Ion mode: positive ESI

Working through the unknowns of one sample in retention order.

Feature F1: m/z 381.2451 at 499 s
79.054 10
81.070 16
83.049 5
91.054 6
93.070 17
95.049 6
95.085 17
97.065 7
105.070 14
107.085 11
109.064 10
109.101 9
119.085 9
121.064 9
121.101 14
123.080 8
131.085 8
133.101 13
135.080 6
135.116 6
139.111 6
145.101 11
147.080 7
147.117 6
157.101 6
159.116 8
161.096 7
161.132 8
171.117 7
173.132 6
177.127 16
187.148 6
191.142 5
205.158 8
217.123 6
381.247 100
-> Tentative formulas, best first: C22H37O3S+, score 0.55. Assuming C22H37O3S+: peaks explained: 217.123 C14H17O2+, 205.158 C14H21O+, 191.142 C13H19O+, 187.148 C14H19+, 177.127 C12H17O+, 173.132 C13H17+, 171.117 C13H15+, 161.132 C12H17+, 161.096 C11H13O+, 159.116 C12H15+, 157.101 C12H13+, 147.117 C11H15+, 147.080 C10H11O+, 139.111 C9H15O+, 135.116 C10H15+, 135.080 C9H11O+, 131.085 C10H11+, 123.080 C8H11O+, 121.064 C8H9O+, 119.085 C9H11+, 109.101 C8H13+, 109.064 C7H9O+, 107.085 C8H11+, 105.070 C8H9+, 97.065 C6H9O+, 95.085 C7H11+, 95.049 C6H7O+, 93.070 C7H9+, 91.054 C7H7+, 83.049 C5H7O+, 81.070 C6H9+, 79.054 C6H7+.

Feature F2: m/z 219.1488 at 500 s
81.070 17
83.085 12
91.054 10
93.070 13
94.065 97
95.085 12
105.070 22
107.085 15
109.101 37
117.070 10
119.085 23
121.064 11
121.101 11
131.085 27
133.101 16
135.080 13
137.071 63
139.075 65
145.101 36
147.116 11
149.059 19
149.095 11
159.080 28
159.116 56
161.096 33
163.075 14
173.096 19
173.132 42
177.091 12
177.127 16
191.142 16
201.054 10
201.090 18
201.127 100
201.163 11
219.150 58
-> Composition C13H19N2O+; not identified further. Class: Benzene and substituted derivatives. This scan alone may not settle the call.
Peak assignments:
m/z 219.150 precursor
m/z 177.127 C12H17O+ (CH2N2 lost)
m/z 173.096 C12H13O+ (CH6N2 lost)
m/z 161.096 C11H13O+ (C2H6N2 lost)
m/z 159.116 C12H15+ (CH4N2O lost)
m/z 159.080 C11H11O+ (C2H8N2 lost)
m/z 149.095 C10H13O+ (C3H6N2 lost)
m/z 147.116 C11H15+ (C2H4N2O lost)
m/z 137.071 C7H9N2O+ (C6H10 lost)
m/z 135.080 C9H11O+ (C4H8N2 lost)
m/z 131.085 C10H11+ (C3H8N2O lost)
m/z 121.064 C8H9O+ (C5H10N2 lost)
m/z 119.085 C9H11+
m/z 117.070 C9H9+
m/z 109.101 C8H13+
m/z 107.085 C8H11+
m/z 105.070 C8H9+
m/z 95.085 C7H11+
m/z 94.065 C6H8N+
m/z 93.070 C7H9+
m/z 91.054 C7H7+
m/z 83.085 C6H11+
m/z 81.070 C6H9+

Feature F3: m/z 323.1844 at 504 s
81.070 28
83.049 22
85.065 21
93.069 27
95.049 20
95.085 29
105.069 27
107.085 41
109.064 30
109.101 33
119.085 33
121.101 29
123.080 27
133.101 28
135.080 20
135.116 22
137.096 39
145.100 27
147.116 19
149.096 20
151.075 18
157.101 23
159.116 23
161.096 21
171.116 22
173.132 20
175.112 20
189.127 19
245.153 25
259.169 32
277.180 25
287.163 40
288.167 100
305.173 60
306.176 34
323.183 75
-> Composition C18H27O5+; not identified further.
Peak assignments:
m/z 323.183 precursor
m/z 305.173 C18H25O4+ (H2O lost)
m/z 287.163 C18H23O3+ (2 H2O lost)
m/z 277.180 C17H25O3+ (CH2O2 lost)
m/z 259.169 C17H23O2+ (CH2O2 + H2O lost)
m/z 245.153 C16H21O2+ (C2H6O3 lost)
m/z 189.127 C13H17O+
m/z 175.112 C12H15O+
m/z 173.132 C13H17+
m/z 171.116 C13H15+
m/z 161.096 C11H13O+
m/z 159.116 C12H15+
m/z 157.101 C12H13+
m/z 151.075 C9H11O2+
m/z 149.096 C10H13O+
m/z 147.116 C11H15+
m/z 137.096 C9H13O+
m/z 135.116 C10H15+
m/z 135.080 C9H11O+
m/z 123.080 C8H11O+
m/z 119.085 C9H11+
m/z 109.101 C8H13+
m/z 109.064 C7H9O+
m/z 107.085 C8H11+
m/z 105.069 C8H9+
m/z 95.085 C7H11+
m/z 95.049 C6H7O+
m/z 93.069 C7H9+
m/z 85.065 C5H9O+
m/z 83.049 C5H7O+
m/z 81.070 C6H9+
